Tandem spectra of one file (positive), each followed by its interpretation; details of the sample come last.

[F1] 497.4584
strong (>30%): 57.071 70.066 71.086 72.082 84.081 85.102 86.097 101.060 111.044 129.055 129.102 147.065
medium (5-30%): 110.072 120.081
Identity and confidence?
Low-mass fragments fit 129.102 C6H13N2O+, 129.055 C6H9O3+, 101.060 C5H9O2+, 86.097 C5H12N+, 85.102 C6H13+, 71.086 C5H11+, 70.066 C4H8N+, 57.071 C4H9+. No formula scored well. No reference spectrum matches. tR 2.7 min.

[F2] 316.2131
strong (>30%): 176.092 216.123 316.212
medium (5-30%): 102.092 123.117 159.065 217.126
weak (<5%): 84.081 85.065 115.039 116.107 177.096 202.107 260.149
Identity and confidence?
Fragments: 216.123 C10H18NO4+, 176.092 C7H14NO4+, 159.065 C7H11O4+, 123.117 C9H15+, 102.092 C5H12NO+. Tentatively COC(=O)CCC(=O)OCCN1C(C)(C)CC(O)CC1(C)C (C16H29NO5, [M+H]+). tR 2.8 min.
Ranked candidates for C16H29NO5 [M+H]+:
  COC(=O)CCC(=O)OCCN1C(C)(C)CC(O)CC1(C)C (65%)
  C=C(CC(=O)OC)OOCCN1C(C)(C)CC(O)CC1(C)C (6%)
  COC(=O)CCC(=O)OCCN1C(C)(C)CCC(O)C1(C)C (3%)
  none of these (26%)

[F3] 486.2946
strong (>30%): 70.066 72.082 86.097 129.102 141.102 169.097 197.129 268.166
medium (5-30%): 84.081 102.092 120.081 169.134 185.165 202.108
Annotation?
Tentative composition C22H40N5O7+. tR 2.8 min.

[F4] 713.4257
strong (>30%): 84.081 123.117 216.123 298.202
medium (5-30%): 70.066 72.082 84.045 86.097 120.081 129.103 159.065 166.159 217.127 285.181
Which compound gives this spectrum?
Fragment formulas: 298.202 C16H28NO4+, 216.123 C10H18NO4+, 123.117 C9H15+. Tentative composition C36H61N2O12+. tR 3.0 min.

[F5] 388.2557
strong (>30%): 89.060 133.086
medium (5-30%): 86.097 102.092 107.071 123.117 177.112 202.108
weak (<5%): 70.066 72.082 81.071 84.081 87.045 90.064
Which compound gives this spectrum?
Assigned ions: 133.086 C6H13O3+, 89.060 C4H9O2+. [M+NH4]+ of C16H34O9, probably Octaethylene glycol, OCCOCCOCCOCCOCCOCCOCCOCCO. Likely class: Organooxygen compounds. tR 2.8 min.
Ranked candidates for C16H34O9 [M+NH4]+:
  Octaethylene glycol, OCCOCCOCCOCCOCCOCCOCCOCCO (87%)
  none of these (13%)

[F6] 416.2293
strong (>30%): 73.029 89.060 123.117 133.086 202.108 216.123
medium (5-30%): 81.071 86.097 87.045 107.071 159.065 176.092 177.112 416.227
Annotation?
Likely formula C20H33NO8 ([M+H]+, ion C20H34NO8+). A better scan would help confirm this. tR 2.9 min.

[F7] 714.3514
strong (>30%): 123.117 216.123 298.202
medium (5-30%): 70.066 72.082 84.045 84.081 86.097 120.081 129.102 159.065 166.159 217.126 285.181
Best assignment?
Low-mass fragments fit 166.159 C11H20N+, 129.102 C6H13N2O+, 123.117 C9H15+, 120.081 C8H10N+, 86.097 C5H12N+, 84.081 C5H10N+, 72.082 C4H10N+, 70.066 C4H8N+. No formula scored well. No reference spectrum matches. tR 3.0 min.

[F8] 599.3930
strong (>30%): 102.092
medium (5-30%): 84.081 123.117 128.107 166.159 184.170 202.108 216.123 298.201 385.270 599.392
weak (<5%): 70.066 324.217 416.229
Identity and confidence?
Low-mass fragments fit 166.159 C11H20N+, 128.107 C7H14NO+, 123.117 C9H15+, 102.092 C5H12NO+, 84.081 C5H10N+. No formula scored well. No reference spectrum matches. tR 2.8 min.

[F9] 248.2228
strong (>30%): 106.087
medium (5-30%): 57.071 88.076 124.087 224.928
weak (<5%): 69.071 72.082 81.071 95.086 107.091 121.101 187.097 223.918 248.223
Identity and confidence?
Assigned ions: 106.087 C4H12NO2+, 57.071 C4H9+. Likely formula C13H29NO3 ([M+H]+, ion C13H30NO3+). Likely class: Organonitrogen compounds. tR 2.9 min.

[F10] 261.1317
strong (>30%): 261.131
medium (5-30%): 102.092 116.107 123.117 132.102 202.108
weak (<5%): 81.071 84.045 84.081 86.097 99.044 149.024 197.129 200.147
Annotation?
Low-mass fragments fit 132.102 C6H14NO2+, 123.117 C9H15+, 116.107 C6H14NO+, 102.092 C5H12NO+, 86.097 C5H12N+, 84.081 C5H10N+, 84.045 C4H6NO+, 81.071 C6H9+. No formula scored well. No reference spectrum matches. tR 2.7 min.

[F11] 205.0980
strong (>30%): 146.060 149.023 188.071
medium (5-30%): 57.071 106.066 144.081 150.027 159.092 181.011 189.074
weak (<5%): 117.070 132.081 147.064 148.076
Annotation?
[M+H]+ of C11H12N2O2, probably Tryptophan, NC(Cc1c[nH]c2ccccc12)C(=O)O. Likely class: Indoles and derivatives. tR 2.8 min.
Ranked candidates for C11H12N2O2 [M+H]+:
  Tryptophan, NC(Cc1c[nH]c2ccccc12)C(=O)O (80%)
  none of these (20%)

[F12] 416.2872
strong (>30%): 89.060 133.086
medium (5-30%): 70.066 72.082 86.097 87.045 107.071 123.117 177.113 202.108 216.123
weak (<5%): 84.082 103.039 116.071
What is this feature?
Low-mass fragments fit 133.086 C6H13O3+, 123.117 C9H15+, 107.071 C4H11O3+, 89.060 C4H9O2+, 87.045 C4H7O2+, 86.097 C5H12N+, 72.082 C4H10N+, 70.066 C4H8N+. No formula scored well. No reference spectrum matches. tR 2.8 min.

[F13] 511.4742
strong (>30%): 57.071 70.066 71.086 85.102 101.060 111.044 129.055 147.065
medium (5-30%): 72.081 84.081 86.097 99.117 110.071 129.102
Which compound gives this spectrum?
Low-mass fragments fit 129.055 C6H9O3+, 111.044 C6H7O2+, 101.060 C5H9O2+, 86.097 C5H12N+, 85.102 C6H13+, 71.086 C5H11+, 70.066 C4H8N+, 57.071 C4H9+. No formula scored well. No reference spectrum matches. tR 2.7 min.

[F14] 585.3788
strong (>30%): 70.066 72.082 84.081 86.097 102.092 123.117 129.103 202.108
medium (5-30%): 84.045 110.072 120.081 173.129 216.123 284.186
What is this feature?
Low-mass fragments fit 173.129 C8H17N2O2+, 129.103 C6H13N2O+, 123.117 C9H15+, 102.092 C5H12NO+, 86.097 C5H12N+, 84.081 C5H10N+, 72.082 C4H10N+, 70.066 C4H8N+. No formula scored well. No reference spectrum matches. tR 2.8 min.

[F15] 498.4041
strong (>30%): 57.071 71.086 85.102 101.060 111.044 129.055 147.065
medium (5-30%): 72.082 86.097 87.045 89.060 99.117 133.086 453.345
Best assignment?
Low-mass fragments fit 129.055 C6H9O3+, 111.044 C6H7O2+, 101.060 C5H9O2+, 89.060 C4H9O2+, 86.097 C5H12N+, 85.102 C6H13+, 71.086 C5H11+, 57.071 C4H9+. No formula scored well. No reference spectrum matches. tR 3.0 min.

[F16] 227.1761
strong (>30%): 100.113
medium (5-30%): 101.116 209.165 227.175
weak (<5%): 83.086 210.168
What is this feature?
Losses from the precursor: H2O to 209.165. Tentatively 1,8-diazacyclotetradecane-2,7-dione, O=C1CCCCC(=O)NCCCCCCN1 (C12H22N2O2, [M+H]+). tR 2.7 min.
Ranked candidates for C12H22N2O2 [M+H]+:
  1,8-diazacyclotetradecane-2,7-dione, O=C1CCCCC(=O)NCCCCCCN1 (64%)
  none of these (36%)

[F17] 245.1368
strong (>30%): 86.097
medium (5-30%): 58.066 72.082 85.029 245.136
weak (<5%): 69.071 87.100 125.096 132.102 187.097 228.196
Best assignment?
Low-mass fragments fit 86.097 C5H12N+, 72.082 C4H10N+, 58.066 C3H8N+. No formula scored well. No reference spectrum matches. tR 2.9 min.

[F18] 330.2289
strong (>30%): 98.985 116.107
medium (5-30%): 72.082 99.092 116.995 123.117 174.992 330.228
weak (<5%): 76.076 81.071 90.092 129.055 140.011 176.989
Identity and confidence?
Peaks explained: 123.117 C9H15+, 116.107 C6H14NO+, 72.082 C4H10N+. Tentative composition C17H32NO5+. Much of the strong signal is not assigned to this ion. tR 3.0 min.

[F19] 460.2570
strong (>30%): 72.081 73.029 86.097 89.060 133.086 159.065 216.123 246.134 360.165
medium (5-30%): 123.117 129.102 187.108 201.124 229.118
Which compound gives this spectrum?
Low-mass fragments fit 129.102 C6H13N2O+, 123.117 C9H15+, 89.060 C4H9O2+, 86.097 C5H12N+, 73.029 C3H5O2+, 72.081 C4H10N+. No formula scored well. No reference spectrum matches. tR 2.9 min.

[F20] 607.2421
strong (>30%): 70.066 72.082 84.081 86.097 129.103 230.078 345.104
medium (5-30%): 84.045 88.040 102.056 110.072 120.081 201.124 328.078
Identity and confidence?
Low-mass fragments fit 129.103 C6H13N2O+, 120.081 C8H10N+, 110.072 C5H8N3+, 88.040 C3H6NO2+, 86.097 C5H12N+, 84.081 C5H10N+, 72.082 C4H10N+, 70.066 C4H8N+. No formula scored well. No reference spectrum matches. tR 2.8 min.

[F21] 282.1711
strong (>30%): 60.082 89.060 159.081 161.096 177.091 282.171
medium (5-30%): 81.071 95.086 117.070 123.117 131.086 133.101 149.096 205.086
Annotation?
Fragment formulas: 177.091 C11H13O2+, 161.096 C11H13O+. Tentative composition C15H24NO4+. tR 2.8 min.

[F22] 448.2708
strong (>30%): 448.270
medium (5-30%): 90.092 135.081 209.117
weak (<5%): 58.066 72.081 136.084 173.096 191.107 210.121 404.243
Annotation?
Fragment formulas: 209.117 C12H17O3+, 191.107 C12H15O2+, 135.081 C9H11O+, 90.092 C4H12NO+. Tentative composition C25H38NO6+. Likely class: Benzene and substituted derivatives. tR 3.0 min.
Ranked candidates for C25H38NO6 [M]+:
  CC(C)(c1ccc(OCC(O)CO)cc1)c1ccc(OCC(O)C[N+](C)(C)CCO)cc1 (in silico) (17%)
  none of these (83%)

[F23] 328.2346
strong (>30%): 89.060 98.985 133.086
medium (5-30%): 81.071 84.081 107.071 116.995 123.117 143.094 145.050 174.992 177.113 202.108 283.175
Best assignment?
Fragment formulas: 133.086 C6H13O3+, 89.060 C4H9O2+. Tentative composition C14H34NO7+. tR 2.8 min.
Ranked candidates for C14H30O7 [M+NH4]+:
  CCOCCOCCOCCOCCOCCOCCO (51%)
  none of these (49%)

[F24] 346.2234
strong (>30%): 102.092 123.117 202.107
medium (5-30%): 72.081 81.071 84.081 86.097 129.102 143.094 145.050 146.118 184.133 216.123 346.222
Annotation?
Tentative composition C17H32NO6+. A better scan would help confirm this. tR 2.7 min.

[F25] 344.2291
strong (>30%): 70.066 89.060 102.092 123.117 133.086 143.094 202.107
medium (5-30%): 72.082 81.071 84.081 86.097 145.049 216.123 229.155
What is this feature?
Tentative composition C14H34NO8+. A better scan would help confirm this. tR 2.8 min.

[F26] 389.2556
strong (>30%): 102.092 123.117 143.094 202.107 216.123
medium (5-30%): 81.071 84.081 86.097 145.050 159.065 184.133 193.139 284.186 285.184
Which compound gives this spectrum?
Low-mass fragments fit 123.117 C9H15+, 102.092 C5H12NO+, 86.097 C5H12N+, 84.081 C5H10N+, 81.071 C6H9+. No formula scored well. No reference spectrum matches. tR 2.8 min.

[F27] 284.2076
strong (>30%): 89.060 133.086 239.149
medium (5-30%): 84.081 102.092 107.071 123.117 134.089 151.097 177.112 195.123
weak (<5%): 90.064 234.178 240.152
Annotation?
Assigned ions: 239.149 C10H23O6+, 151.097 C6H15O4+, 133.086 C6H13O3+, 89.060 C4H9O2+. Tentatively 3,6,9,12,15-Pentaoxaheptadecan-1-ol, CCOCCOCCOCCOCCOCCO (C12H26O6, [M+NH4]+). Likely class: Organooxygen compounds. tR 2.7 min.
Ranked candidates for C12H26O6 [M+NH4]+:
  3,6,9,12,15-Pentaoxaheptadecan-1-ol, CCOCCOCCOCCOCCOCCO (53%)
  none of these (47%)

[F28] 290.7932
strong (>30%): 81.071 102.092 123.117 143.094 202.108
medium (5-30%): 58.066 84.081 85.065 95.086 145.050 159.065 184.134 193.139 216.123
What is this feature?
Low-mass fragments fit 85.065 C5H9O+, 84.081 C5H10N+, 81.071 C6H9+, 58.066 C3H8N+. No formula scored well. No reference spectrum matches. tR 2.8 min.

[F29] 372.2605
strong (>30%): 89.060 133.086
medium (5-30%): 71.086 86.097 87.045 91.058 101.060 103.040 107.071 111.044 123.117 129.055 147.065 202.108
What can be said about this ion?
Low-mass fragments fit 133.086 C6H13O3+, 129.055 C6H9O3+, 111.044 C6H7O2+, 107.071 C4H11O3+, 103.040 C4H7O3+, 101.060 C5H9O2+, 89.060 C4H9O2+, 86.097 C5H12N+. No formula scored well. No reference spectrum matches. tR 2.8 min.

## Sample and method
Organism or sample type: Mus musculus
Instrument: Q Exactive Plus
Strain: Neuro-2a
Treatment: acetamiprid
Material: cells
Dataset: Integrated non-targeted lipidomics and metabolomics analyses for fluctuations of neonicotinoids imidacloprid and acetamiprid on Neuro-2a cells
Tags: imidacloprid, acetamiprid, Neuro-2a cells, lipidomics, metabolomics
